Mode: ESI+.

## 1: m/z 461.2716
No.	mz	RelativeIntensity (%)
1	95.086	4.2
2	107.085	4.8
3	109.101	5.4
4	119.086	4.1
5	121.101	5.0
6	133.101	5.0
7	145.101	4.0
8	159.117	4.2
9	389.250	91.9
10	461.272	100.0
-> Ion formula probably C19H37N6O7+. This spectrum alone may not be enough to confirm it. (p = 0.68). RT 433 s.
Peak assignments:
  461.272: C19H37N6O7+ (precursor)
  389.250: C16H33N6O5+ loss of C3H4O2
  119.086: C9H11+
  109.101: C8H13+
  107.085: C8H11+
  95.086: C7H11+
Chance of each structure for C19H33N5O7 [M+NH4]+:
  CC(=O)NC(C)C(=O)NC(C)C(=O)NC(C)C(=O)NC(C(=O)NC(C)C(=O)O)C(C)C (in silico), p=0.10
  other, p=0.90

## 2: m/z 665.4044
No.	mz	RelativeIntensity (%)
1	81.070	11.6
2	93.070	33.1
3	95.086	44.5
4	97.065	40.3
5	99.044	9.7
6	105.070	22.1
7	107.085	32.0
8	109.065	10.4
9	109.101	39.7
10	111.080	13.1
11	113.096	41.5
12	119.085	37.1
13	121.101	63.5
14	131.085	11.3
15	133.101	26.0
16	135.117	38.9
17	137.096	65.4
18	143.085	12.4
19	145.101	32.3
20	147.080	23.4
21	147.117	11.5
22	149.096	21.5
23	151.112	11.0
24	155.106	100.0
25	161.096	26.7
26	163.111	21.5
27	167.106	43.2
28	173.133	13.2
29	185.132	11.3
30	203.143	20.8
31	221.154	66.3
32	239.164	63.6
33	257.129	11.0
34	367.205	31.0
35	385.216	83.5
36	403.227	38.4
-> Ion formula probably C40H57O8+. (p = 0.64). RT 435 s.
Peak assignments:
  403.227: C27H31O3+
  385.216: C27H29O2+
  239.164: C14H23O3+
  221.154: C14H21O2+
  203.143: C14H19O+
  185.132: C14H17+
  173.133: C13H17+
  167.106: C10H15O2+
  163.111: C11H15O+
  161.096: C11H13O+
  155.106: C9H15O2+
  151.112: C10H15O+
  149.096: C10H13O+
  147.117: C11H15+
  147.080: C10H11O+
  143.085: C11H11+
  137.096: C9H13O+
  135.117: C10H15+
  131.085: C10H11+
  119.085: C9H11+
  113.096: C7H13O+
  111.080: C7H11O+
  109.101: C8H13+
  109.065: C7H9O+
  107.085: C8H11+
  105.070: C8H9+
  99.044: C5H7O2+
  97.065: C6H9O+
  95.086: C7H11+
  93.070: C7H9+
  81.070: C6H9+

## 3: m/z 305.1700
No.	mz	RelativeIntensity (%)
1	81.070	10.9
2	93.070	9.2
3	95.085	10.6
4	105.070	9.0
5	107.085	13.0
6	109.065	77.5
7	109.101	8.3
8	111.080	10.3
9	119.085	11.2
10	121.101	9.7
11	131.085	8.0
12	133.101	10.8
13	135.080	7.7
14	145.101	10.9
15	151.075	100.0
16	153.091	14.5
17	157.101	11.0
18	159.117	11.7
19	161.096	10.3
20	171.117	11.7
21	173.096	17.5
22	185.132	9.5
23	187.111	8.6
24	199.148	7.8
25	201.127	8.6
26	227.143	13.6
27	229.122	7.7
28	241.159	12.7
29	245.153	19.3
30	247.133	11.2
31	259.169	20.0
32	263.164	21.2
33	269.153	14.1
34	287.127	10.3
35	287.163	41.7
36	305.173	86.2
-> Likely calcium adduct ion: CaC13H31NO2S+. (p = 0.53). RT 434 s.

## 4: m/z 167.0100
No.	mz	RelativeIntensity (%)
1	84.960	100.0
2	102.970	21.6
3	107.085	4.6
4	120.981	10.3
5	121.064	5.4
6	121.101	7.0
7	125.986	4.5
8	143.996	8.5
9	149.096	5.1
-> Likely calcium adduct ion: CaC3H8N2O2Na+. (p = 0.86). RT 422 s.

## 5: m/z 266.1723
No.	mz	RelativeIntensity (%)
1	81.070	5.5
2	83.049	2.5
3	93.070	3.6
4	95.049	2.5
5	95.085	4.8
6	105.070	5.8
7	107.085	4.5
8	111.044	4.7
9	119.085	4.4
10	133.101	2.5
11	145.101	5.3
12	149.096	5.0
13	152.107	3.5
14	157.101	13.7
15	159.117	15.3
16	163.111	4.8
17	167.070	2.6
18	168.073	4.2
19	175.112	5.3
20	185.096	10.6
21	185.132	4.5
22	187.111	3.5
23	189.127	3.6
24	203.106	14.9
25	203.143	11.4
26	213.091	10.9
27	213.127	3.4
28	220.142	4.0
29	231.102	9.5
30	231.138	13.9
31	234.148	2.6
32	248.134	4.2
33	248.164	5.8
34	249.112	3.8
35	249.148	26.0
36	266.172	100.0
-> Ion formula probably C13H25NNaO3+. This ion alone may not settle the call. RT 439 s.

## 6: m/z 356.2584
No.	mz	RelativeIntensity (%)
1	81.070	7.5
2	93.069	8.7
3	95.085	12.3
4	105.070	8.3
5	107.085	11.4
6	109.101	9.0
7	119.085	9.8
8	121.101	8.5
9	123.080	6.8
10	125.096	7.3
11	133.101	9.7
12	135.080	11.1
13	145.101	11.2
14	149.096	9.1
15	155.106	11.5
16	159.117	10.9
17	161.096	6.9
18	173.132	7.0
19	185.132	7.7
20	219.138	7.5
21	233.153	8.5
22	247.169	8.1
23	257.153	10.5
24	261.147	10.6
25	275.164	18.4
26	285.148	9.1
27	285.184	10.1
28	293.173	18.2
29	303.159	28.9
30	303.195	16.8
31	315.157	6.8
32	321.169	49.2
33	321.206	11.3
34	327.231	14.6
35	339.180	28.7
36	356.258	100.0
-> Ion formula C23H34NO2+; adduct and structure open. This scan alone may not settle the call. (p = 0.98). RT 439 s.
Peak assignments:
  356.258: C23H34NO2+ (precursor)
  327.231: C22H31O2+ loss of CH3N
  285.184: C19H25O2+ loss of C4H9N
  257.153: C17H21O2+ loss of C6H13N
  247.169: C16H23O2+ loss of C7H11N
  233.153: C15H21O2+ loss of C8H13N
  219.138: C14H19O2+ loss of C9H15N
  185.132: C14H17+ loss of C9H17NO2
  173.132: C13H17+ loss of C10H17NO2
  161.096: C11H13O+ loss of C12H21NO
  155.106: C9H15O2+
  149.096: C10H13O+
  135.080: C9H11O+
  125.096: C8H13O+
  123.080: C8H11O+
  119.085: C9H11+
  109.101: C8H13+
  107.085: C8H11+
  105.070: C8H9+
  95.085: C7H11+
  93.069: C7H9+
  81.070: C6H9+

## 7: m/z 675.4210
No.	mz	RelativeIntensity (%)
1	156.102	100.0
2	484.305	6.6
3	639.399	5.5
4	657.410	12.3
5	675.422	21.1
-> Formula candidates: C37H59N2O9+, score 0.73. Top candidate: [M+H]+ of C37H58N2O9. Under C37H59N2O9+: assigned ions: 657.410 C37H57N2O8+, 639.399 C37H55N2O7+, 484.305 C29H42NO5+, 156.102 C8H14NO2+. Neutral losses: H2O to 657.410. RT 425 s.

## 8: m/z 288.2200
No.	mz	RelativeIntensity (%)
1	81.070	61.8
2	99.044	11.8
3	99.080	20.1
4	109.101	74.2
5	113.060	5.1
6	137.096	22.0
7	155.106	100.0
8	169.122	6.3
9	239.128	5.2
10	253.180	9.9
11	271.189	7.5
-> Fragments with one fitting formula: 109.101 C8H13+, 81.070 C6H9+. RT 432 s.

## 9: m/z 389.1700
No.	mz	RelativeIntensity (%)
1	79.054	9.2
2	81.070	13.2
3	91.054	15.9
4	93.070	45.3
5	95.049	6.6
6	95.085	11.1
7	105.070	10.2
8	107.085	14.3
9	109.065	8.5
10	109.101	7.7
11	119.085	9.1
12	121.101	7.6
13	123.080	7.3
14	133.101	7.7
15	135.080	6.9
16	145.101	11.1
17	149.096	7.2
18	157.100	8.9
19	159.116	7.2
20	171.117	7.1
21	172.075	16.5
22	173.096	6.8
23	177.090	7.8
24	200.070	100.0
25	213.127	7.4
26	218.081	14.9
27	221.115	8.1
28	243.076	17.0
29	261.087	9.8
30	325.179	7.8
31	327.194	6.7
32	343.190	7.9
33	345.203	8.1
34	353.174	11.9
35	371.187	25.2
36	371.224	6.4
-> Formula candidates: C20H25N2O6+, score 0.61. Top candidate: [M+H]+ of C20H24N2O6. Under C20H25N2O6+: peaks explained: 261.087 C13H13N2O4+, 243.076 C13H11N2O3+, 218.081 C12H12NO3+, 213.127 C15H17O+, 200.070 C12H10NO2+, 177.090 C11H13O2+, 173.096 C12H13O+, 172.075 C11H10NO+, 171.117 C13H15+, 157.100 C12H13+, 149.096 C10H13O+, 135.080 C9H11O+, 123.080 C8H11O+, 119.085 C9H11+, 109.101 C8H13+, 109.065 C7H9O+, 107.085 C8H11+, 105.070 C8H9+, 95.085 C7H11+, 95.049 C6H7O+, 93.070 C7H9+, 91.054 C7H7+, 81.070 C6H9+, 79.054 C6H7+. RT 436 s.

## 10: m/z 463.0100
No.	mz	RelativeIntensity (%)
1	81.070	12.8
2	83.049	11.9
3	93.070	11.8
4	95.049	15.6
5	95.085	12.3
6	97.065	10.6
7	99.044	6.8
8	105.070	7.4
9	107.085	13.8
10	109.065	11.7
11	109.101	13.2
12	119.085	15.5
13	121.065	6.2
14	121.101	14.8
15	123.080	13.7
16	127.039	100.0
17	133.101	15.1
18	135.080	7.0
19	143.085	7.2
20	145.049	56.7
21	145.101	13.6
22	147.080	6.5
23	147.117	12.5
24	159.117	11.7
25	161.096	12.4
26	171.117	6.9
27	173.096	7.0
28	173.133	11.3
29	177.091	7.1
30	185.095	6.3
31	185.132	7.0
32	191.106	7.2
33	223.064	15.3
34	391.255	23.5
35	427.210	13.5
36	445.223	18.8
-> Fragments with one fitting formula: 173.133 C13H17+, 147.117 C11H15+, 145.049 C6H9O4+, 143.085 C11H11+, 135.080 C9H11O+, 127.039 C6H7O3+, 123.080 C8H11O+, 119.085 C9H11+, 109.101 C8H13+, 109.065 C7H9O+, 107.085 C8H11+, 105.070 C8H9+, 99.044 C5H7O2+, 97.065 C6H9O+, 95.085 C7H11+, 95.049 C6H7O+, 93.070 C7H9+, 83.049 C5H7O+, 81.070 C6H9+. RT 431 s.

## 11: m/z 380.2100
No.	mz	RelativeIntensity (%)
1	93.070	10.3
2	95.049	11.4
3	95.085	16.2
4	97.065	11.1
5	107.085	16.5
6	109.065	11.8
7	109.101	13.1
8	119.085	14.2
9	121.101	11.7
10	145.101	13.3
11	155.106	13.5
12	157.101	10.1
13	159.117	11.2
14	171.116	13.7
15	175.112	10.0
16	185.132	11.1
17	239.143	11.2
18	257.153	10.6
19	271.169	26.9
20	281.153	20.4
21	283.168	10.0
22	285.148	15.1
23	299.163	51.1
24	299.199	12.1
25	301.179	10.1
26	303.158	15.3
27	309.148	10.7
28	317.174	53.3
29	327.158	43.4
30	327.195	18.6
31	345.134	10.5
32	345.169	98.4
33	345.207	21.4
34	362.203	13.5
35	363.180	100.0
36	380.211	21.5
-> Fragments with one fitting formula: 171.116 C13H15+, 157.101 C12H13+, 155.106 C9H15O2+, 119.085 C9H11+, 109.101 C8H13+, 109.065 C7H9O+, 107.085 C8H11+, 97.065 C6H9O+, 95.085 C7H11+, 95.049 C6H7O+, 93.070 C7H9+. RT 437 s.

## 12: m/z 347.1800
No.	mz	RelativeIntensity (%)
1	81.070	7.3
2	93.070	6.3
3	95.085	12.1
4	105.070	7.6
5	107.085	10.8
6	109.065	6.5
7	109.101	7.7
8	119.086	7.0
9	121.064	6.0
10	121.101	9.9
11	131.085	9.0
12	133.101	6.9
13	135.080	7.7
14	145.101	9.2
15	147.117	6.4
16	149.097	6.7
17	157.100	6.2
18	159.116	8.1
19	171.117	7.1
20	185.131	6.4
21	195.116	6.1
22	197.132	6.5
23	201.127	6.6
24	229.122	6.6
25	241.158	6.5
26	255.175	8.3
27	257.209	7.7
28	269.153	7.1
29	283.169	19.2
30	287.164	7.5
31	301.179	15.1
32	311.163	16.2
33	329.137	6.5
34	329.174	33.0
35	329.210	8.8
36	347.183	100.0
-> Fragments with one fitting formula: 171.117 C13H15+, 157.100 C12H13+, 147.117 C11H15+, 135.080 C9H11O+, 131.085 C10H11+, 121.064 C8H9O+, 119.086 C9H11+, 109.101 C8H13+, 109.065 C7H9O+, 107.085 C8H11+, 105.070 C8H9+, 95.085 C7H11+, 93.070 C7H9+, 81.070 C6H9+. RT 436 s.

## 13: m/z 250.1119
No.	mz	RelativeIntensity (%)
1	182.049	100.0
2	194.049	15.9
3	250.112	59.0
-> Tentatively N-(3-methylbut-2-enyl)-2-methylsulfanyl-7H-purin-6-amine, CSc1nc(NCC=C(C)C)c2[nH]cnc2n1 (C11H15N5S, [M+H]+). (p = 0.60). RT 427 s.
Peak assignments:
  250.112: C11H16N5S+ (precursor)
  194.049: C7H8N5S+ loss of C4H8
  182.049: C6H8N5S+ loss of C5H8
Chance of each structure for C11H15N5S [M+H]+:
  N-(3-methylbut-2-enyl)-2-methylsulfanyl-7H-purin-6-amine, CSc1nc(NCC=C(C)C)c2[nH]cnc2n1, p=0.60
  other, p=0.40

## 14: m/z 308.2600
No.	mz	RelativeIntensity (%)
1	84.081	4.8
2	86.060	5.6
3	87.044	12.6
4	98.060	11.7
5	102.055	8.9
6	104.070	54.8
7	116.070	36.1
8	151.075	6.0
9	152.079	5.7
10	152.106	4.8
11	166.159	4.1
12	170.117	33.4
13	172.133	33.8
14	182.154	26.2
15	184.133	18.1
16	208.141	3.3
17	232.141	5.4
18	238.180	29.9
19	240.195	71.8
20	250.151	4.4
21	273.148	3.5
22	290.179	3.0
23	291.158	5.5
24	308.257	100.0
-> Ion formula probably C19H34NO2+. (p = 0.79). RT 421 s.
Peak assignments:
  308.257: C19H34NO2+ (precursor)
  240.195: C14H26NO2+ loss of C5H8
  238.180: C14H24NO2+ loss of C5H10
  184.133: C10H18NO2+ loss of C9H16
  182.154: C11H20NO+ loss of C8H14O
  172.133: C9H18NO2+ loss of C10H16
  170.117: C9H16NO2+ loss of C10H18
  166.159: C11H20N+ loss of C8H14O2
  152.106: C9H14NO+ loss of C10H20O
  151.075: C9H11O2+ loss of C10H23N
  116.070: C5H10NO2+ loss of C14H24
  104.070: C4H10NO2+
  102.055: C4H8NO2+
  98.060: C5H8NO+
  87.044: C4H7O2+
  86.060: C4H8NO+
  84.081: C5H10N+

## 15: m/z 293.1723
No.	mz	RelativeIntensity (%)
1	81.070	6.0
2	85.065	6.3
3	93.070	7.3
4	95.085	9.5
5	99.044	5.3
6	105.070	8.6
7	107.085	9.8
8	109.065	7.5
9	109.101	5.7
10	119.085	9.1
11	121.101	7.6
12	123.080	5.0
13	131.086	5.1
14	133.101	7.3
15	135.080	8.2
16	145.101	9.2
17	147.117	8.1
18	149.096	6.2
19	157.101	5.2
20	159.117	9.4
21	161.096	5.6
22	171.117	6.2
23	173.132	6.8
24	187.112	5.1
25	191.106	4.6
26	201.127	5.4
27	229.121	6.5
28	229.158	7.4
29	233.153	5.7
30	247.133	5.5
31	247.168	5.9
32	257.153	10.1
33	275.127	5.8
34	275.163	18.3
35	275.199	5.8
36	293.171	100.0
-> Ion C15H26NaO4+, likely [M+Na]+ of C15H26O4; structure open. This ion alone may not settle the call. (p = 0.74). RT 431 s.
Peak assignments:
  293.171: C15H26NaO4+ (precursor)
  233.153: C15H21O2+ loss of H5NaO2
  201.127: C14H17O+ loss of CH9NaO3
  191.106: C12H15O2+ loss of C3H11NaO2
  187.112: C13H15O+ loss of C2H11NaO3
  173.132: C13H17+ loss of C2H9NaO4
  171.117: C13H15+ loss of C2H11NaO4
  161.096: C11H13O+ loss of C4H13NaO3
  157.101: C12H13+ loss of C3H13NaO4
  149.096: C10H13O+ loss of C5H13NaO3
  147.117: C11H15+ loss of C4H11NaO4
  135.080: C9H11O+ loss of C6H15NaO3
  131.086: C10H11+ loss of C5H15NaO4
  123.080: C8H11O+ loss of C7H15NaO3
  119.085: C9H11+ loss of C6H15NaO4
  109.101: C8H13+ loss of C7H13NaO4
  109.065: C7H9O+ loss of C8H17NaO3
  107.085: C8H11+ loss of C7H15NaO4
  105.070: C8H9+ loss of C7H17NaO4
  99.044: C5H7O2+ loss of C10H19NaO2
  95.085: C7H11+ loss of C8H15NaO4
  93.070: C7H9+
  85.065: C5H9O+
  81.070: C6H9+

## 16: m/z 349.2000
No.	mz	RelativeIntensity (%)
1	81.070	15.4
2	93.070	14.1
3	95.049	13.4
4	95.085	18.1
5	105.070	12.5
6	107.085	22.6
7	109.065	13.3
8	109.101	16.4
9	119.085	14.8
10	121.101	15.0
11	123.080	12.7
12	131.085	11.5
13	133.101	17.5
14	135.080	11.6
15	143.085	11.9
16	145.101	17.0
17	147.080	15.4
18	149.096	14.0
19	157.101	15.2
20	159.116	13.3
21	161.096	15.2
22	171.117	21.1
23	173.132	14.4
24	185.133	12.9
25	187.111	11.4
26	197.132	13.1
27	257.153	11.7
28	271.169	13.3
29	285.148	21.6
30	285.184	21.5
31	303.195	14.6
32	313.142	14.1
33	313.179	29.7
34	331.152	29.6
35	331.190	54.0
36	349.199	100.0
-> Ion C20H29O5+, likely [M+H]+ of C20H28O5; structure open. (p = 0.88). RT 435 s.
Peak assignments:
  349.199: C20H29O5+ (precursor)
  331.190: C20H27O4+ loss of H2O
  313.179: C20H25O3+ loss of 2 H2O
  303.195: C19H27O3+ loss of CH2O2
  285.184: C19H25O2+ loss of CH2O2 + H2O
  285.148: C18H21O3+ loss of C2H8O2
  271.169: C18H23O2+ loss of C2H6O3
  257.153: C17H21O2+ loss of C3H8O3
  197.132: C15H17+ loss of C5H12O5
  187.111: C13H15O+ loss of C7H14O4
  185.133: C14H17+ loss of C6H12O5
  173.132: C13H17+ loss of C7H12O5
  171.117: C13H15+ loss of C7H14O5
  161.096: C11H13O+ loss of C9H16O4
  157.101: C12H13+ loss of C8H16O5
  149.096: C10H13O+
  147.080: C10H11O+
  143.085: C11H11+
  135.080: C9H11O+
  131.085: C10H11+
  123.080: C8H11O+
  119.085: C9H11+
  109.101: C8H13+
  109.065: C7H9O+
  107.085: C8H11+
  105.070: C8H9+
  95.085: C7H11+
  95.049: C6H7O+
  93.070: C7H9+
  81.070: C6H9+
